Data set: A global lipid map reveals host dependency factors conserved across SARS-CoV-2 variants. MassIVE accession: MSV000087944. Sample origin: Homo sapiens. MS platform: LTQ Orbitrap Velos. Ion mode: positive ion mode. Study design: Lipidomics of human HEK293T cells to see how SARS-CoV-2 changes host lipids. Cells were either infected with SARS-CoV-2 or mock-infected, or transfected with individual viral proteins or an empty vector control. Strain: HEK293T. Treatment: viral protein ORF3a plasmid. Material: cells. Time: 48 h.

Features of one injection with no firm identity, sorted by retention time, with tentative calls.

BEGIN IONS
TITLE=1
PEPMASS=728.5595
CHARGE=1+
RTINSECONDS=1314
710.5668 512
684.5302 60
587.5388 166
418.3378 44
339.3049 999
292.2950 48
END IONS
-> Tentative composition C41H79NO7P+. Class: Glycerophospholipids. (p = 0.64)

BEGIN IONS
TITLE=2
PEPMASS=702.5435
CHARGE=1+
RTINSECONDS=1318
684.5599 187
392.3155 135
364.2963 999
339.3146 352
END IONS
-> Tentative composition C39H77NO7P+. A better scan would help confirm this.

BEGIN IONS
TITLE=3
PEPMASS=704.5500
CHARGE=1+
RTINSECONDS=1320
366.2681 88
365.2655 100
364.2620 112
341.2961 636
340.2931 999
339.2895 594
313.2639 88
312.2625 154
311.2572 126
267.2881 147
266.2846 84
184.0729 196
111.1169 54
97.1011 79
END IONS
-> Small ions: 111.1169 C8H15+, 97.1011 C7H13+. No confident formula. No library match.

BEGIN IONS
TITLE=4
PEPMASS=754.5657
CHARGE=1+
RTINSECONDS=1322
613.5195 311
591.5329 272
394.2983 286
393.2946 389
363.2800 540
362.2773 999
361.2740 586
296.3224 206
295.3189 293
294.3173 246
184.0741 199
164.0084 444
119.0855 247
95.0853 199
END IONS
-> Small ions: 119.0855 C9H11+, 95.0853 C7H11+. No confident formula. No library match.

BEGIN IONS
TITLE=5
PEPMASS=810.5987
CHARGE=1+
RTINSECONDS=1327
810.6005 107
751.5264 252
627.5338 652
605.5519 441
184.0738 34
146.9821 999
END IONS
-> Neutral losses: C3H9N to 751.5264. The ion is C44H86NNaO8P+. A better scan would help confirm this. (p = 0.92)

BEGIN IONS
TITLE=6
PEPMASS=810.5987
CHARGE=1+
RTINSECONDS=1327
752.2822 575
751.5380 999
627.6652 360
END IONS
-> The ion is C44H86NNaO8P+. A better scan would help confirm this. Much of the strong signal is not assigned to this ion.

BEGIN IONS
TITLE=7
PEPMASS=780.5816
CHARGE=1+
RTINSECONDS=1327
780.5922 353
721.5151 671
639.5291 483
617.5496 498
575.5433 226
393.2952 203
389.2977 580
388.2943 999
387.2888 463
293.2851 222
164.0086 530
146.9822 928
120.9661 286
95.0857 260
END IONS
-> Small ions: 95.0857 C7H11+. No confident formula. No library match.

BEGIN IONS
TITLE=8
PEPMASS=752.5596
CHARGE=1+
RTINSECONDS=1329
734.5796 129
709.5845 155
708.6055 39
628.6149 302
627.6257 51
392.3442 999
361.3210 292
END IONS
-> Likely the lipid PE 38:3 (C43H80NO8P, [M+H-H2O]+). (p = 0.77)

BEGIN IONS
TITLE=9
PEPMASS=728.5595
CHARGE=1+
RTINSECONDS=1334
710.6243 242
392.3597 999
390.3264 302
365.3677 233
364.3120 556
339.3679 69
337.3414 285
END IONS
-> Tentative composition C41H79NO7P+. A better scan would help confirm this.

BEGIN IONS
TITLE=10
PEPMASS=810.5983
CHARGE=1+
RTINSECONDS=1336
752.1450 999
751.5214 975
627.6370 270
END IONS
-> Tentative composition C44H86NNaO8P+. A better scan would help confirm this.

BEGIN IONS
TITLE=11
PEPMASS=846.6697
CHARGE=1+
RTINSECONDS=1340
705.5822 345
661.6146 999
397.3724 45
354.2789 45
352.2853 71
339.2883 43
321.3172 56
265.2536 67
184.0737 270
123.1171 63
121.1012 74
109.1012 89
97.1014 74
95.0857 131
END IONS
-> Small ions: 121.1012 C9H13+, 109.1012 C8H13+, 95.0857 C7H11+. No confident formula. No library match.

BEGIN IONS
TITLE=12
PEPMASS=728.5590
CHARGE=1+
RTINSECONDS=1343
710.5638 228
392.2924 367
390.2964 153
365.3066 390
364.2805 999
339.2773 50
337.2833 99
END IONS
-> The ion is C41H79NO7P+. A better scan would help confirm this.

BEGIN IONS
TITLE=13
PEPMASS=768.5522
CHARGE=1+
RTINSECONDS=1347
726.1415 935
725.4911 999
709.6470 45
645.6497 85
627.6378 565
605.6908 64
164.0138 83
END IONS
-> The ion is C41H80NNaO8P+. A better scan would help confirm this. Much of the strong signal is not assigned to this ion.

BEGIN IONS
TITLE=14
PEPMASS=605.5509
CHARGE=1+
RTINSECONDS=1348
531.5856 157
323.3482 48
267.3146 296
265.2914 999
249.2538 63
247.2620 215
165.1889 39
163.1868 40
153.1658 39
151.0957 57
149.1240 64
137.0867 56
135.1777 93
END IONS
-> Tentative composition C39H73O4+. A better scan would help confirm this.

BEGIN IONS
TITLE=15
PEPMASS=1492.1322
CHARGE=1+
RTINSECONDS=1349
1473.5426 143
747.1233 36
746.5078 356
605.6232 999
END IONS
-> Tentative composition C82H161N2O16P2+. Another ion of the same compound would help confirm this. Much of the strong signal is not assigned to this ion.

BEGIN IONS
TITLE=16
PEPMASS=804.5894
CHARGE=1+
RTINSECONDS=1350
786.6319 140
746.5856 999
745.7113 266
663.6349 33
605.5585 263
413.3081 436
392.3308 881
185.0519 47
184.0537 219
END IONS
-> Tentative composition C47H83NO7P+. A better scan would help confirm this. (p = 0.75)

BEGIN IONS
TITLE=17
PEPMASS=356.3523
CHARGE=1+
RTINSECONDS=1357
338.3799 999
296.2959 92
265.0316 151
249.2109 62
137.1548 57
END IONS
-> The ion is C22H46NO2+. Much of the strong signal is not assigned to this ion.

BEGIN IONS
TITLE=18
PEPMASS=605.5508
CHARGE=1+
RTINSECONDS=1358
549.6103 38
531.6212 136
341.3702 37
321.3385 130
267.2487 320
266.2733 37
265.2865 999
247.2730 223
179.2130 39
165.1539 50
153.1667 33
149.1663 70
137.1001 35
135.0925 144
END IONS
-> Tentative composition C39H73O4+. A better scan would help confirm this.

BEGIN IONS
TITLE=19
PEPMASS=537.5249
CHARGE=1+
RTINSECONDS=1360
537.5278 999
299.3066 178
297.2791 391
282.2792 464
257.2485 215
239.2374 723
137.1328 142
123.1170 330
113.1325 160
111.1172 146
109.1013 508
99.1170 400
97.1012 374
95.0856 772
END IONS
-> Small ions: 109.1013 C8H13+, 99.1170 C7H15+, 95.0856 C7H11+. Ranked ion formulas (unconfirmed): C35H69O3+, score 0.78. If right, neutral C35H68O3, [M+H]+. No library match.

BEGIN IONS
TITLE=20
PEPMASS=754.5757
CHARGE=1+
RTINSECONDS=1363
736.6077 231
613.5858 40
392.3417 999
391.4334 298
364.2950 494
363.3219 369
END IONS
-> The ion is C43H81NO7P+. A better scan would help confirm this.

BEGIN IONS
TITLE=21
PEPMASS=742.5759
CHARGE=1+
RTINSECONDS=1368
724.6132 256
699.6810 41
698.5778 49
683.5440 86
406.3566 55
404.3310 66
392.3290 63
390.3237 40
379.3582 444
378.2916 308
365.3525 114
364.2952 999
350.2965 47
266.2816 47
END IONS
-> Tentative composition C42H81NO7P+. A better scan would help confirm this.

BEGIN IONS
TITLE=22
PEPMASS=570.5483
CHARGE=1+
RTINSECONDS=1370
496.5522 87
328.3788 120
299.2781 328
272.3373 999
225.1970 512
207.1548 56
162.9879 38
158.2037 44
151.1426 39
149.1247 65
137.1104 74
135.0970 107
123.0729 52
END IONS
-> Tentative composition C35H72NO4+. A better scan would help confirm this. Much of the strong signal is not assigned to this ion.

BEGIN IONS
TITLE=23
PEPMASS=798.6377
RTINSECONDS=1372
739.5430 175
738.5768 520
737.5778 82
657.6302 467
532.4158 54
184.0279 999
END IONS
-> Tentative composition C46H89NO7P+. (p = 0.68)

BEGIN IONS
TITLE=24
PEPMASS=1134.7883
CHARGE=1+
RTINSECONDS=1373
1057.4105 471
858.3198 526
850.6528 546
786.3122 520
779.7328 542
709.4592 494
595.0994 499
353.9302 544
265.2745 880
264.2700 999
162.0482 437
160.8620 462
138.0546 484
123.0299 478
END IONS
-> Tentative composition C60H112NO18+.

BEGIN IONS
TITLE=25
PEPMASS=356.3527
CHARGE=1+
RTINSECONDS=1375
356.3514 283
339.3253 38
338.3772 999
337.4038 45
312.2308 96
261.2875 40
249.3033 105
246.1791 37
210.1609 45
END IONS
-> The ion is C22H46NO2+. Much of the strong signal is not assigned to this ion.

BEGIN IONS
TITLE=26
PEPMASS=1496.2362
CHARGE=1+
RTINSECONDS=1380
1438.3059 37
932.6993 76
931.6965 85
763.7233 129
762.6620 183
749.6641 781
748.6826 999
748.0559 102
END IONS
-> Tentative composition C84H173N2O14P2+. Another ion of the same compound would help confirm this. Much of the strong signal is not assigned to this ion.

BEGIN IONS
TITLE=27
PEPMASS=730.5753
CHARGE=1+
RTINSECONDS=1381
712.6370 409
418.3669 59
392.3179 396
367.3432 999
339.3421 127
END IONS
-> Tentative composition C41H81NO7P+. A better scan would help confirm this.

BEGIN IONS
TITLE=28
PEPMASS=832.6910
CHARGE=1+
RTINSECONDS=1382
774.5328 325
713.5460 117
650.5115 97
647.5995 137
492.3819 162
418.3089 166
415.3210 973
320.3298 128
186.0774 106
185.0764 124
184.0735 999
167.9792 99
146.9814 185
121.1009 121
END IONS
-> Small ions: 121.1009 C9H13+. No confident formula. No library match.

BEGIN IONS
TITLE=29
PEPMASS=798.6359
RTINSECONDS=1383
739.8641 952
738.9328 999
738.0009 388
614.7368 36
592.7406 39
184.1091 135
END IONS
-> Tentative composition C46H89NO7P+. A better scan would help confirm this. Much of the strong signal is not assigned to this ion.
